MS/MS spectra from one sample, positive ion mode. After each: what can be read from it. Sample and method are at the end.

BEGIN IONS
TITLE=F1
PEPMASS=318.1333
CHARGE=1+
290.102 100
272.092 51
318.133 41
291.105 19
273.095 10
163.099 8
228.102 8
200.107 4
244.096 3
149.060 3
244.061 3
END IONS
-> Precursor loses C2H4 to 290.102, C2H6O to 272.092. Likely formula C17H19NO5 ([M+H]+, ion C17H20NO5+). tR 154 s.

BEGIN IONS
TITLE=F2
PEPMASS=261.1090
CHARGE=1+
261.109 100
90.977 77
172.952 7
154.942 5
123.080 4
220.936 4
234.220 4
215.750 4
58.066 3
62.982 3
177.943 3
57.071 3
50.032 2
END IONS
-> Likely inorganic or metal-containing ion. tR 159 s.

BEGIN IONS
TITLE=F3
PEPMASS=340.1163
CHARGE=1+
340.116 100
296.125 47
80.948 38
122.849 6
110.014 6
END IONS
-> Precursor loses CO2 to 296.125. Likely formula C17H19NO5 ([M+Na]+, ion C17H19NNaO5+). This ion alone may not settle the call. tR 160 s.

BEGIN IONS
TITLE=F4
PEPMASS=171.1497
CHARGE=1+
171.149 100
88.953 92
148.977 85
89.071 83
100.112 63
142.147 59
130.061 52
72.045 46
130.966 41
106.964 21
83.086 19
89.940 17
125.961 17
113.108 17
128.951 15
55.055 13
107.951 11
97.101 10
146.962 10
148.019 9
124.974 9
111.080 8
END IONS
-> Likely formula C9H18N2O ([M+H]+, ion C9H19N2O+). tR 160 s.

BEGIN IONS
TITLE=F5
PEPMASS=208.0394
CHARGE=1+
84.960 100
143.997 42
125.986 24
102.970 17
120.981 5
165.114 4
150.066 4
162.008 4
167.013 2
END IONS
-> Probably not a sample metabolite as such: calcium adduct ion, CaC7H10N3O2+. tR 161 s.

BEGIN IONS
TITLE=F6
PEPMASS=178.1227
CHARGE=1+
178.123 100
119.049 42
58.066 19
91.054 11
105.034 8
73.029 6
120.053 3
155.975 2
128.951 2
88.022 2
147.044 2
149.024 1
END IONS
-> Precursor loses C3H9N to 119.049. Likely formula C11H16NO ([M]+, ion C11H16NO+). tR 163 s.
Possible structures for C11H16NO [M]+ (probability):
- 0.53 trimethyl(phenacyl)azanium, C[N+](C)(C)CC(=O)c1ccccc1
- 0.47 something else

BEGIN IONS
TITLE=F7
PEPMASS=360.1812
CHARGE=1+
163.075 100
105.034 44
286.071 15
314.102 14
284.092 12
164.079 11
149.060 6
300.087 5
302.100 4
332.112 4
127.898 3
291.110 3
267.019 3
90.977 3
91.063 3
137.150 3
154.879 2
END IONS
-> Likely formula C20H22O5 ([M+NH4]+, ion C20H26NO5+). Class: Benzene and substituted derivatives. A better scan would help confirm this. tR 164 s.
Possible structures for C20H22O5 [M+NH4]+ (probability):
- 0.27 Di(propylene glycol) dibenzoate, CC(COCC(C)OC(=O)c1ccccc1)OC(=O)c1ccccc1
- 0.11 2-(2-benzoyloxypropoxy)propyl benzoate, CC(COC(=O)c1ccccc1)OCC(C)OC(=O)c1ccccc1
- 0.07 3-(3-benzoyloxypropoxy)propyl benzoate, O=C(OCCCOCCCOC(=O)c1ccccc1)c1ccccc1
- 0.06 2-(1-benzoyloxypropan-2-yloxy)propyl benzoate, CC(COC(=O)c1ccccc1)OC(C)COC(=O)c1ccccc1
- 0.49 something else

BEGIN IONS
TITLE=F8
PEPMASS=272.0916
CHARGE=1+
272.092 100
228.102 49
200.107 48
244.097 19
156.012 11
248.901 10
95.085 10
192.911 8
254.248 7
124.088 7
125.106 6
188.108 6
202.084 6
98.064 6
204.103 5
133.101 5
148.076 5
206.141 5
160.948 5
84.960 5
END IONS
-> Precursor loses CO to 244.097, CO2 to 228.102. Fragment formulas: 244.097 C14H14NO3+, 228.102 C14H14NO2+, 200.107 C13H14NO+, 188.108 C12H14NO+. Tentative composition C15H14NO4+. tR 164 s.

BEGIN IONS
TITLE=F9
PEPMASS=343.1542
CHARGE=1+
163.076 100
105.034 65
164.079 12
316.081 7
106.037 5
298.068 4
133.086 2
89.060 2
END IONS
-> Fragment formulas: 163.076 C10H11O2+, 105.034 C7H5O+. [M+H]+ of C20H22O5; best candidate, uncertain: Di(propylene glycol) dibenzoate, CC(COCC(C)OC(=O)c1ccccc1)OC(=O)c1ccccc1. Class: Benzene and substituted derivatives. tR 165 s.
Possible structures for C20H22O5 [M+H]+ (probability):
- 0.61 Di(propylene glycol) dibenzoate, CC(COCC(C)OC(=O)c1ccccc1)OC(=O)c1ccccc1
- 0.11 2-(2-benzoyloxypropoxy)propyl benzoate, CC(COC(=O)c1ccccc1)OCC(C)OC(=O)c1ccccc1
- 0.10 3-(3-benzoyloxypropoxy)propyl benzoate, O=C(OCCCOCCCOC(=O)c1ccccc1)c1ccccc1
- 0.09 2-(1-benzoyloxypropan-2-yloxy)propyl benzoate, CC(COC(=O)c1ccccc1)OC(C)COC(=O)c1ccccc1
- 0.09 something else

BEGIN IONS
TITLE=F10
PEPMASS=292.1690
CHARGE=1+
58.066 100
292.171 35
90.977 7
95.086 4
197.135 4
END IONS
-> Likely formula C20H21NO ([M+H]+, ion C20H22NO+). A better scan would help confirm this. tR 167 s.
Possible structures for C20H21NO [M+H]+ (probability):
- 0.35 Cotriptyline, CN(C)CC(=O)C=C1c2ccccc2CCc2ccccc21
- 0.65 something else

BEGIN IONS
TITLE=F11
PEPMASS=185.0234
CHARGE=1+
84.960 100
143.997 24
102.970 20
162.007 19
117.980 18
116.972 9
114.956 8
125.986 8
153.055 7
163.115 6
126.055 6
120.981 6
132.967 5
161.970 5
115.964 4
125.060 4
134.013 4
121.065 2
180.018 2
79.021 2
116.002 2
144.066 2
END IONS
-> Probably not a sample metabolite as such: calcium adduct ion, CaC5H9N2O3+. tR 168 s.

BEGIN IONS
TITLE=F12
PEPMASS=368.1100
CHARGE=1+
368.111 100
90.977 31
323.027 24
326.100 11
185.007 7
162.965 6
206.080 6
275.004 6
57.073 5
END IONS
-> Precursor loses C2H2O to 326.100. The ion is C18H19NNaO6+. This ion alone may not settle the call. tR 169 s.

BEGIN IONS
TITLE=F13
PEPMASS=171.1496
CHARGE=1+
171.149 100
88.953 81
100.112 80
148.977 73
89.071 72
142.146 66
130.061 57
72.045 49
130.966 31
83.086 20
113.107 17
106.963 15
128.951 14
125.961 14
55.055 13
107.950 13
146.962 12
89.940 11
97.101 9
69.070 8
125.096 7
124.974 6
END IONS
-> Fragments: 113.107 C6H13N2+, 100.112 C6H14N+, 89.071 C3H9N2O+, 83.086 C6H11+, 72.045 C3H6NO+, 55.055 C4H7+. Likely formula C9H18N2O ([M+H]+, ion C9H19N2O+). tR 170 s.
Possible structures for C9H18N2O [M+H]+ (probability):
- 0.32 3-Cyclohexyl-1,1-dimethylurea, CN(C)C(=O)NC1CCCCC1
- 0.04 1-Cyclohexyl-3-ethylurea, CCNC(=O)NC1CCCCC1
- 0.64 something else

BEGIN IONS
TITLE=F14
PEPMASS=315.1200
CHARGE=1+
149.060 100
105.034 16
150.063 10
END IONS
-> [M+H]+ of C18H18O5, probably Diethylene glycol dibenzoate, O=C(OCCOCCOC(=O)c1ccccc1)c1ccccc1. A better scan would help confirm this. tR 174 s.
Possible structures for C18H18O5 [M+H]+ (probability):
- 0.80 Diethylene glycol dibenzoate, O=C(OCCOCCOC(=O)c1ccccc1)c1ccccc1
- 0.20 something else

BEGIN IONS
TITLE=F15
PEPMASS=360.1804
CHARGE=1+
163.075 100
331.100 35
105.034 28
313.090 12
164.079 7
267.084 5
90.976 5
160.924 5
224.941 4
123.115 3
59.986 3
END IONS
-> Likely formula C20H22O5 ([M+NH4]+, ion C20H26NO5+). Class: Benzene and substituted derivatives. A better scan would help confirm this. tR 174 s.
Possible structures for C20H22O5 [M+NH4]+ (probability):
- 0.25 Di(propylene glycol) dibenzoate, CC(COCC(C)OC(=O)c1ccccc1)OC(=O)c1ccccc1
- 0.11 2-(2-benzoyloxypropoxy)propyl benzoate, CC(COC(=O)c1ccccc1)OCC(C)OC(=O)c1ccccc1
- 0.08 3-(3-benzoyloxypropoxy)propyl benzoate, O=C(OCCCOCCCOC(=O)c1ccccc1)c1ccccc1
- 0.04 2-(1-benzoyloxypropan-2-yloxy)propyl benzoate, CC(COC(=O)c1ccccc1)OC(C)COC(=O)c1ccccc1
- 0.52 something else

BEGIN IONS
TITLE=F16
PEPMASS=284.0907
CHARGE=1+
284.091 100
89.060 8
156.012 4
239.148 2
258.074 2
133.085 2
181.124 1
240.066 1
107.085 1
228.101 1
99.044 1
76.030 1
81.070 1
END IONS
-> Small ions: 89.060 C4H9O2+, 81.070 C6H9+. No confident formula. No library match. tR 178 s.

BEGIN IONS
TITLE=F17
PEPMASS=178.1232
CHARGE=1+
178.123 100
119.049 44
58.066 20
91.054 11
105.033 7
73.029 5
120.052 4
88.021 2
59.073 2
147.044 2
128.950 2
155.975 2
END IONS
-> Precursor loses C3H9N to 119.049. Likely formula C11H16NO ([M]+, ion C11H16NO+). tR 180 s.
Possible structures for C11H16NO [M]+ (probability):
- 0.52 trimethyl(phenacyl)azanium, C[N+](C)(C)CC(=O)c1ccccc1
- 0.48 something else

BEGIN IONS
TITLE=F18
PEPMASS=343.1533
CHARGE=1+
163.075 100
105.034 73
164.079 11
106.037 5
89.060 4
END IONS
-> Main product ions: 163.075 C10H11O2+, 105.034 C7H5O+. [M+H]+ of C20H22O5; best candidate, uncertain: Di(propylene glycol) dibenzoate, CC(COCC(C)OC(=O)c1ccccc1)OC(=O)c1ccccc1. Class: Benzene and substituted derivatives. tR 181 s.
Possible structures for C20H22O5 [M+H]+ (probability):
- 0.61 Di(propylene glycol) dibenzoate, CC(COCC(C)OC(=O)c1ccccc1)OC(=O)c1ccccc1
- 0.11 2-(2-benzoyloxypropoxy)propyl benzoate, CC(COC(=O)c1ccccc1)OCC(C)OC(=O)c1ccccc1
- 0.10 3-(3-benzoyloxypropoxy)propyl benzoate, O=C(OCCCOCCCOC(=O)c1ccccc1)c1ccccc1
- 0.09 2-(1-benzoyloxypropan-2-yloxy)propyl benzoate, CC(COC(=O)c1ccccc1)OC(C)COC(=O)c1ccccc1
- 0.09 something else

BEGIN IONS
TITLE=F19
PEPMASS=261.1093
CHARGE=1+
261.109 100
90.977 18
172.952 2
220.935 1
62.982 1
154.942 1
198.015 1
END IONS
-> The ion is C13H18NaO4+. This ion alone may not settle the call. tR 181 s.

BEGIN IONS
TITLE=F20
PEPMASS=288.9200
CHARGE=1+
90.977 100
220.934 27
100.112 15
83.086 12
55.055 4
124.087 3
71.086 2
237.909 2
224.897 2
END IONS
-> Likely inorganic or metal-containing ion. A better scan would help confirm this. tR 182 s.

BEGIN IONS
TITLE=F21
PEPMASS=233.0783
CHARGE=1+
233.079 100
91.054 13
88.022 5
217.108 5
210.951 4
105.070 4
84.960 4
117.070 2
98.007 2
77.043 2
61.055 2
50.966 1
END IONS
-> Assigned ions: 105.070 C8H9+, 91.054 C7H7+. Likely formula C11H14O4 ([M+Na]+, ion C11H14NaO4+). tR 183 s.

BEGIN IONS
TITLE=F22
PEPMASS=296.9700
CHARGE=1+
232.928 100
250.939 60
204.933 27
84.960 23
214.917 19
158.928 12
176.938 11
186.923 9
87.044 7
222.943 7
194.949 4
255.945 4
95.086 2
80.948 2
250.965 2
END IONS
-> Likely inorganic or metal-containing ion. tR 184 s.

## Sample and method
Organism: Homo sapiens
Acquired on: Q Exactive
Study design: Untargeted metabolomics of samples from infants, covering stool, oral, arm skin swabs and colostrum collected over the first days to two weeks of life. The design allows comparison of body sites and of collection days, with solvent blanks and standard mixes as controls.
This injection: run type: standard; extract: ethanol-water (9:1); method: C18 reverse phase, positive ESI, Q Exactive
Tags: SEED, untargeted metabolomics, fecal
Repository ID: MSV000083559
